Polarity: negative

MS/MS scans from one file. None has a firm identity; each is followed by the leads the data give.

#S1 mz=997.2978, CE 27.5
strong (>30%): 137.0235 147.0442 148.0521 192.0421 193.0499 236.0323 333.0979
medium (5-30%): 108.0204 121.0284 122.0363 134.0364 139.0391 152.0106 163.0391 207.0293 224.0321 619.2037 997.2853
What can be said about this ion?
Small ions: 122.0363 C5H4N3O-, 108.0204 C4H2N3O-. Formula: undetermined. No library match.

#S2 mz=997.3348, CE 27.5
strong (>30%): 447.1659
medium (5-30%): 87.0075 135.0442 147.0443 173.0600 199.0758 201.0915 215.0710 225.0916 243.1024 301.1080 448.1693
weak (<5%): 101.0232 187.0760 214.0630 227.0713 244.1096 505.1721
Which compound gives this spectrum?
Ion C37H61N2O29-, likely [M-H]- of C37H62N2O29; structure open.
Peak formulas, by exact mass: 135.0442 = C8H7O2-; 147.0443 = C9H7O2-; 173.0600 = C11H9O2-; 187.0760 = C12H11O2-; 199.0758 = C13H11O2-; 201.0915 = C13H13O2-; 215.0710 = C13H11O3-; 225.0916 = C15H13O2-; 243.1024 = C15H15O3-; 301.1080 = C17H17O5-; 447.1659 = C23H27O9-
Structure candidates for C37H62N2O29 [M-H]-, most likely first: Glycan LSTc, CC(=O)NC1C(OC2C(O)C(CO)OC(OC3C(CO)OC(O)C(O)C3O)C2O)OC(CO)C(OC2OC(COC3(C(=O)O)CC(O)C(NC(C)=O)C(C(O)C(O)CO)O3)C(O)C(O)C2O)C1O (5%); CC(=O)NC1C(O)CC(OC2C(O)C(OC3C(CO)OC(O)C(O)C3O)OC(CO)C2OC2OC(CO)C(O)C(OC3OC(CO)C(O)C(O)C3O)C2NC(C)=O)(C(=O)O)OC1C(O)C(O)CO (5%); none of these (90%)

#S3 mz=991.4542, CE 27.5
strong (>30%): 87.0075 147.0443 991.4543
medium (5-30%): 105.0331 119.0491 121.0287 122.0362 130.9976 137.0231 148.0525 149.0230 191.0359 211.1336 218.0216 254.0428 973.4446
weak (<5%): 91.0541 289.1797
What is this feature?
Losses from the precursor: H2O to 973.4446. Small ions: 122.0362 C5H4N3O-. Formula: undetermined. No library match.

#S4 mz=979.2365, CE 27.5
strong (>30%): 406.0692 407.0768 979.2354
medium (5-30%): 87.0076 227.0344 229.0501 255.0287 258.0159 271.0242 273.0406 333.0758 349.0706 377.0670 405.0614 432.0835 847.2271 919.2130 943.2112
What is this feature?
Tentative composition C43H47O26-.
Peak formulas, by exact mass: 227.0344 = C13H7O4-; 229.0501 = C13H9O4-; 273.0406 = C14H9O6-; 333.0758 = C20H13O5-; 349.0706 = C20H13O6-; 377.0670 = C21H13O7-; 405.0614 = C22H13O8-; 406.0692 = C22H14O8-•; 407.0768 = C22H15O8-; 432.0835 = C24H16O8-•; 847.2271 = C39H43O21-; 919.2130 = C41H43O24- (loss of C2H4O2); 943.2112 = C43H43O24- (loss of 2 H2O); 979.2354 = C43H47O26- precursor

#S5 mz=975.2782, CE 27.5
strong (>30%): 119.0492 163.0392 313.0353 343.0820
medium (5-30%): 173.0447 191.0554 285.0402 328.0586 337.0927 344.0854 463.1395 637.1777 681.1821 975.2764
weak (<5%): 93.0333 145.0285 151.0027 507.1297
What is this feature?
Tentative composition C45H51O24-.
Peak formulas, by exact mass: 145.0285 = C9H5O2-; 163.0392 = C9H7O3-; 173.0447 = C7H9O5-; 191.0554 = C7H11O6-; 285.0402 = C15H9O6-; 313.0353 = C16H9O7-; 328.0586 = C17H12O7-•; 337.0927 = C16H17O8-; 343.0820 = C18H15O7-; 463.1395 = C26H23O8-; 637.1777 = C29H33O16-; 681.1821 = C34H33O15-; 975.2764 = C45H51O24- precursor

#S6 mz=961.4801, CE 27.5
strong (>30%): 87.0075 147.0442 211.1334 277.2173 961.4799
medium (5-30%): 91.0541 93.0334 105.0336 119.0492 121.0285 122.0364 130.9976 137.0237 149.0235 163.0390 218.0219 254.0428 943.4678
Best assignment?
Formula: undetermined. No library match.

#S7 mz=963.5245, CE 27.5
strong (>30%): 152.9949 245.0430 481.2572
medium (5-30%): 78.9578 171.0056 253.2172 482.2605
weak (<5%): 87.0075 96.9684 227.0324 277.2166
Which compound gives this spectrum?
Tentative composition C44H85O18P2-.
Peak formulas, by exact mass: 152.9949 = C3H6O5P-; 171.0056 = C3H8O6P-; 245.0430 = C6H14O8P-; 253.2172 = C16H29O2-; 481.2572 = C22H42O9P-

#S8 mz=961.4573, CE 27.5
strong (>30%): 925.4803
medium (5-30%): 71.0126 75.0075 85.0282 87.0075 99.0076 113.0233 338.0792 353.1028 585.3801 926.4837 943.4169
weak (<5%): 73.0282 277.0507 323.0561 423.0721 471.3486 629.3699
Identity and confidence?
Tentative composition C47H74ClO18-.
Peak formulas, by exact mass: 277.0507 = C17H9O4-; 323.0561 = C18H11O6-; 353.1028 = C20H17O6-; 471.3486 = C30H47O4-; 585.3801 = C35H53O7-; 629.3699 = C36H53O9-; 925.4803 = C47H73O18- (loss of HCl)

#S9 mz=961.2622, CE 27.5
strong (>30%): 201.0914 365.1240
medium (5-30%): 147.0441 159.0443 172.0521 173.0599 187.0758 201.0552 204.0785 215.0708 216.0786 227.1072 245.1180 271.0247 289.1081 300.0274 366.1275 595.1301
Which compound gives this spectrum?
Ion C44H49O24-, likely [M-H]- of C44H50O24; structure open. Likely class: Flavonoids.
Peak formulas, by exact mass: 147.0441 = C9H7O2-; 159.0443 = C10H7O2-; 172.0521 = C11H8O2-•; 173.0599 = C11H9O2-; 187.0758 = C12H11O2-; 201.0552 = C12H9O3-; 201.0914 = C13H13O2-; 204.0785 = C12H12O3-•; 215.0708 = C13H11O3-; 216.0786 = C13H12O3-•; 227.1072 = C15H15O2-; 245.1180 = C15H17O3-; 289.1081 = C16H17O5-; 300.0274 = C15H8O7-•; 365.1240 = C18H21O8-; 595.1301 = C26H27O16-

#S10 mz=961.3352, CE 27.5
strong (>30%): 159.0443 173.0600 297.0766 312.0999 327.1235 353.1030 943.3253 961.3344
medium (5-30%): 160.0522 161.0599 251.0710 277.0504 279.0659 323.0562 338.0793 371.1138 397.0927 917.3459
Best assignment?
Losses from the precursor: H2O to 943.3253, CO2 to 917.3459. Formula: undetermined. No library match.

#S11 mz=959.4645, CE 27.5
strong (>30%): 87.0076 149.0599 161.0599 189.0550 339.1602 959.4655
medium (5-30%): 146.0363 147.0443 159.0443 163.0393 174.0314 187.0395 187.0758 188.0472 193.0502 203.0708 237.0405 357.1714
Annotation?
Tentative composition C50H71O18-.
Peak formulas, by exact mass: 146.0363 = C9H6O2-•; 147.0443 = C9H7O2-; 149.0599 = C9H9O2-; 159.0443 = C10H7O2-; 161.0599 = C10H9O2-; 163.0393 = C9H7O3-; 174.0314 = C10H6O3-•; 187.0395 = C11H7O3-; 187.0758 = C12H11O2-; 188.0472 = C11H8O3-•; 189.0550 = C11H9O3-; 193.0502 = C10H9O4-; 203.0708 = C12H11O3-; 237.0405 = C11H9O6-; 339.1602 = C21H23O4-; 357.1714 = C21H25O5-; 959.4655 = C50H71O18- precursor

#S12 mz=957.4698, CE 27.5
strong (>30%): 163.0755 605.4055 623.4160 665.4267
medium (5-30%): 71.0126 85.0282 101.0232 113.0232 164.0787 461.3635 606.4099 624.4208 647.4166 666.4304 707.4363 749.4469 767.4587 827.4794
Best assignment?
Tentative composition C47H73O20-.
Peak formulas, by exact mass: 163.0755 = C10H11O2-; 461.3635 = C29H49O4-; 605.4055 = C35H57O8-; 623.4160 = C35H59O9-; 647.4166 = C37H59O9-; 665.4267 = C37H61O10-; 707.4363 = C39H63O11-; 749.4469 = C41H65O12-; 767.4587 = C41H67O13-; 827.4794 = C43H71O15-

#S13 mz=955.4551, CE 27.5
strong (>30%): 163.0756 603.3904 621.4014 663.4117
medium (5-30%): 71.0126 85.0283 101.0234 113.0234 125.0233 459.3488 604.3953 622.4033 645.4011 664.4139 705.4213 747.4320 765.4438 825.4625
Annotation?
Tentative composition C47H71O20-.
Peak formulas, by exact mass: 101.0234 = C4H5O3-; 163.0756 = C10H11O2-; 459.3488 = C29H47O4-; 603.3904 = C35H55O8-; 621.4014 = C35H57O9-; 645.4011 = C37H57O9-; 663.4117 = C37H59O10-; 705.4213 = C39H61O11-; 747.4320 = C41H63O12-; 765.4438 = C41H65O13-; 825.4625 = C43H69O15-

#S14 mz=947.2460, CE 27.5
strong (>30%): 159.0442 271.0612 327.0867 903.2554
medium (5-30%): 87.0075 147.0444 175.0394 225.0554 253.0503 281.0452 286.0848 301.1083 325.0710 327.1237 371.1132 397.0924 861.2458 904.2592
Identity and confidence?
Tentative composition C43H47O24-.
Peak formulas, by exact mass: 147.0444 = C9H7O2-; 159.0442 = C10H7O2-; 175.0394 = C10H7O3-; 225.0554 = C14H9O3-; 253.0503 = C15H9O4-; 271.0612 = C15H11O5-; 281.0452 = C16H9O5-; 286.0848 = C16H14O5-•; 301.1083 = C17H17O5-; 325.0710 = C18H13O6-; 327.0867 = C18H15O6-; 327.1237 = C19H19O5-; 371.1132 = C20H19O7-; 397.0924 = C21H17O8-; 861.2458 = C40H45O21- (loss of C3H2O3); 903.2554 = C42H47O22- (loss of CO2)

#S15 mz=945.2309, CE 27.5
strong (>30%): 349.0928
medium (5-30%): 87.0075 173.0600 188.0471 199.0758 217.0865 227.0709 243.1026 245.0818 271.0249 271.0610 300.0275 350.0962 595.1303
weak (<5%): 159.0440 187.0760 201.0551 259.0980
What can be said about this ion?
Tentative composition C43H45O24-.
Peak formulas, by exact mass: 173.0600 = C11H9O2-; 199.0758 = C13H11O2-; 201.0551 = C12H9O3-; 217.0865 = C13H13O3-; 227.0709 = C14H11O3-; 243.1026 = C15H15O3-; 245.0818 = C14H13O4-; 271.0610 = C15H11O5-; 300.0275 = C15H8O7-•; 349.0928 = C17H17O8-; 595.1303 = C26H27O16-

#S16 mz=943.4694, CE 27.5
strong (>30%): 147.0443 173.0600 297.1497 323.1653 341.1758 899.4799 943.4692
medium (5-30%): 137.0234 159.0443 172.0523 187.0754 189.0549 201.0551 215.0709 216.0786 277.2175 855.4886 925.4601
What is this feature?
Losses from the precursor: H2O to 925.4601, CO2 to 899.4799. Formula: undetermined. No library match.

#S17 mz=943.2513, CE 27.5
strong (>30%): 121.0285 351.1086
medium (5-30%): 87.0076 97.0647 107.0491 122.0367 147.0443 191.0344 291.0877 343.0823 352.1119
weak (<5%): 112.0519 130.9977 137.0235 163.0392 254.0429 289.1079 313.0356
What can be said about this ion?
Tentative composition C44H47O23-.
Peak formulas, by exact mass: 121.0285 = C7H5O2-; 147.0443 = C9H7O2-; 163.0392 = C9H7O3-; 191.0344 = C10H7O4-; 291.0877 = C15H15O6-; 343.0823 = C18H15O7-; 351.1086 = C17H19O8-

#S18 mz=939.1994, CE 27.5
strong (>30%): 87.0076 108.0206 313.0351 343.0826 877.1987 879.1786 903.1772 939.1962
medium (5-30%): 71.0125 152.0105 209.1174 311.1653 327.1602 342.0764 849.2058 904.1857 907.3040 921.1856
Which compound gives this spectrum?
Losses from the precursor: 2 H2O to 903.1772, C2H4O2 to 879.1786. Small ions: 108.0206 C4H2N3O-. Formula: undetermined. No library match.

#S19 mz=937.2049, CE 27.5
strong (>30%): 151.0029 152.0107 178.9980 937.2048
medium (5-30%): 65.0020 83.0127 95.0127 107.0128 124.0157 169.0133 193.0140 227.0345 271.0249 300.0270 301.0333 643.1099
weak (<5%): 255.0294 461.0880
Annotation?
Tentative composition C44H41O23-.
Peak formulas, by exact mass: 124.0157 = C6H4O3-•; 152.0107 = C7H4O4-•; 169.0133 = C7H5O5-; 193.0140 = C9H5O5-; 227.0345 = C13H7O4-; 300.0270 = C15H8O7-•; 461.0880 = C25H17O9-; 643.1099 = C33H23O14-; 937.2048 = C44H41O23- precursor

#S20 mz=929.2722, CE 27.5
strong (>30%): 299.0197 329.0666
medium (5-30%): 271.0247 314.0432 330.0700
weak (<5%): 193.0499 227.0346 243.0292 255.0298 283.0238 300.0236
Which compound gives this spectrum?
Ion C44H49O22-, likely [M-H]- of C44H50O22; structure open.
Peak formulas, by exact mass: 227.0346 = C13H7O4-; 314.0432 = C16H10O7-•; 329.0666 = C17H13O7-

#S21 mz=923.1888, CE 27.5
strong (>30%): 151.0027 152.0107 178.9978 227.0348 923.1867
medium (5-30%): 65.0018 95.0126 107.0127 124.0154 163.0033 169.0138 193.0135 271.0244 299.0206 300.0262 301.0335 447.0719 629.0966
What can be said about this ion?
Tentative composition C43H39O23-.
Peak formulas, by exact mass: 152.0107 = C7H4O4-•; 169.0138 = C7H5O5-; 193.0135 = C9H5O5-; 227.0348 = C13H7O4-; 447.0719 = C24H15O9-; 923.1867 = C43H39O23- precursor

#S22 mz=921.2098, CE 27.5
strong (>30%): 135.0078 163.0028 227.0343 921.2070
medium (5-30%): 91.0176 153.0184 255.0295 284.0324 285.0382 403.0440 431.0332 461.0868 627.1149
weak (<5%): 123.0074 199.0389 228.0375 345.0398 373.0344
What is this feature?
Tentative composition C44H41O22-.
Peak formulas, by exact mass: 153.0184 = C7H5O4-; 227.0343 = C13H7O4-; 284.0324 = C15H8O6-•; 461.0868 = C25H17O9-; 627.1149 = C33H23O13-; 921.2070 = C44H41O22- precursor

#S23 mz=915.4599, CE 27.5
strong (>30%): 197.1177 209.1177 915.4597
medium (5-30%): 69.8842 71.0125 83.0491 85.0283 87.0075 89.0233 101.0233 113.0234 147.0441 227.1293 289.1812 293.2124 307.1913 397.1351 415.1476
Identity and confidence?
Tentative composition C45H71O19-.
Peak formulas, by exact mass: 147.0441 = C9H7O2-; 197.1177 = C11H17O3-; 209.1177 = C12H17O3-; 227.1293 = C12H19O4-; 289.1812 = C18H25O3-; 293.2124 = C18H29O3-; 307.1913 = C18H27O4-; 397.1351 = C15H25O12-; 415.1476 = C33H19-; 915.4597 = C45H71O19- precursor

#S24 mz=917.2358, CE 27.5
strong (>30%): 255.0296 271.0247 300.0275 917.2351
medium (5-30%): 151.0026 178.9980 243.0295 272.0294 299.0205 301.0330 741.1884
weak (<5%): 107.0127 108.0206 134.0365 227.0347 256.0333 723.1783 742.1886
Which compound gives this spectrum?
Ion C42H45O23-, likely [M-H]- of C42H46O23; structure open. Likely class: Flavonoids.
Peak formulas, by exact mass: 227.0347 = C13H7O4-; 243.0295 = C13H7O5-; 300.0275 = C15H8O7-•; 723.1783 = C32H35O19-; 741.1884 = C32H37O20-; 917.2351 = C42H45O23- precursor
Structure candidates for C42H46O23 [M-H]-, most likely first: CC1OC(OCC2OC(Oc3c(-c4ccc(O)c(O)c4)oc4cc(O)cc(O)c4c3=O)C(OC3OC(COC(=O)C=Cc4ccc(O)cc4)C(O)C(O)C3O)C(O)C2O)C(O)C(O)C1O (10%); CC1OC(OCC2OC(Oc3c(-c4ccc(O)c(O)c4)oc4cc(O)cc(O)c4c3=O)C(OC(=O)C=Cc3ccc(O)cc3)C(OC3OC(CO)C(O)C(O)C3O)C2O)C(O)C(O)C1O (6%); none of these (84%)

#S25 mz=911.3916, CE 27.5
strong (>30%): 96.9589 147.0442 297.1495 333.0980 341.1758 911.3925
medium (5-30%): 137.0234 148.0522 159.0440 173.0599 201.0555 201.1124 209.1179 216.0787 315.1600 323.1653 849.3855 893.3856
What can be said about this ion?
Tentative composition C44H63O20-.
Peak formulas, by exact mass: 137.0234 = C7H5O3-; 147.0442 = C9H7O2-; 148.0522 = C9H8O2-•; 173.0599 = C11H9O2-; 201.0555 = C12H9O3-; 201.1124 = C10H17O4-; 209.1179 = C12H17O3-; 216.0787 = C13H12O3-•; 297.1495 = C19H21O3-; 315.1600 = C19H23O4-; 323.1653 = C21H23O3-; 333.0980 = C17H17O7-; 341.1758 = C21H25O4-; 911.3925 = C44H63O20- precursor
